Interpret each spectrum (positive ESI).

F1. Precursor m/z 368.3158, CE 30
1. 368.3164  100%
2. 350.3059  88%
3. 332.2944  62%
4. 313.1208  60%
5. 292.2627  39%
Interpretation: The ion is C22H42NO3+. The spectrum may be mixed. tR 1.4 min.

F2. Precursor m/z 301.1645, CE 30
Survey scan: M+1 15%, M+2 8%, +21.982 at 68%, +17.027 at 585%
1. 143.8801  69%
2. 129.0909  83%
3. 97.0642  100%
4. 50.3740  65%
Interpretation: Best ion formula, uncertain: C15H25O6+. Estimated probability 0.72. tR 1.4 min.
Fragment ions: m/z 97.0642 C6H9O+; m/z 129.0909 C7H13O2+

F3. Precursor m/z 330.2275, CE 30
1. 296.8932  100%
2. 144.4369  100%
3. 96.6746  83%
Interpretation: Best ion formula, uncertain: C17H32NO5+. This scan alone may not settle the call. Some main peaks are unassigned, so the spectrum may be mixed. The spectrum may be mixed. tR 1.4 min.

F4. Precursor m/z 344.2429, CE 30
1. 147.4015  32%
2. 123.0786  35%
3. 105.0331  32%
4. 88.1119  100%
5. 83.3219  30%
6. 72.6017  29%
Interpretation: The ion is C18H34NO5+. This scan alone may not settle the call. Estimated probability 0.93. The spectrum may be mixed. tR 1.4 min.
Fragment ions: m/z 88.1119 C5H14N+; m/z 105.0331 C7H5O+

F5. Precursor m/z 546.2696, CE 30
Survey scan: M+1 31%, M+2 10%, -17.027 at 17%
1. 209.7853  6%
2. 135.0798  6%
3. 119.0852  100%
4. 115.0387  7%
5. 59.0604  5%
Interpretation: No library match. No confident formula. Low-mass fragments fit 135.0798 C9H11O+, 119.0852 C9H11+, 115.0387 C5H7O3+. tR 1.4 min.

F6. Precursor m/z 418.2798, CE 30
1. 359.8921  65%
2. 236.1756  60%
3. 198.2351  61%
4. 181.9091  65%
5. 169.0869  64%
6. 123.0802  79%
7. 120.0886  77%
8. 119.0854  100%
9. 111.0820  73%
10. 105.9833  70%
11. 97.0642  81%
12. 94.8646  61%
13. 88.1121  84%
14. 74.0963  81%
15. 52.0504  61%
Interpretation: The ion is C21H40NO7+. This scan alone may not settle the call. The spectrum may be mixed. tR 1.4 min.

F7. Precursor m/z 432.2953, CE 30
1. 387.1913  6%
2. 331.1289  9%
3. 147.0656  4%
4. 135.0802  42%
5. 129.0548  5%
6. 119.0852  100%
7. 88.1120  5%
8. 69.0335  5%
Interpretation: Best ion formula, uncertain: C22H42NO7+. This ion alone may not settle the call. Estimated probability 0.69. The spectrum may be mixed. tR 1.4 min.
Fragment ions: m/z 69.0335 C4H5O+; m/z 88.1120 C5H14N+; m/z 119.0852 C9H11+; m/z 129.0548 C6H9O3+; m/z 135.0802 C9H11O+; m/z 147.0656 C6H11O4+

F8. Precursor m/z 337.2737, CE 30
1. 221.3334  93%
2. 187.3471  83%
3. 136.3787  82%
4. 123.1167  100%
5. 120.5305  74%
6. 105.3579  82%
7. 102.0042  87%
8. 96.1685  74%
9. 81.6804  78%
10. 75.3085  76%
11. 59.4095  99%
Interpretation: The ion is C21H37O3+. This scan alone may not settle the call. Some main peaks are unassigned, so the spectrum may be mixed. The spectrum may be mixed. tR 1.4 min.

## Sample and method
Sample origin: Caenorhabditis elegans
Instrument: Thermo Orbitrap ID-X Tribrid
Sample metadata: genotype: osm-8(dr170) ptr-23(dr180) double mutant; material: whole worms (day 1 adults); medium: NGM plates with OP50, 51 mM NaCl; method: positive mode lipidomics, C18; time: day 1 adult; sample source: C.Elegans tissue
Study: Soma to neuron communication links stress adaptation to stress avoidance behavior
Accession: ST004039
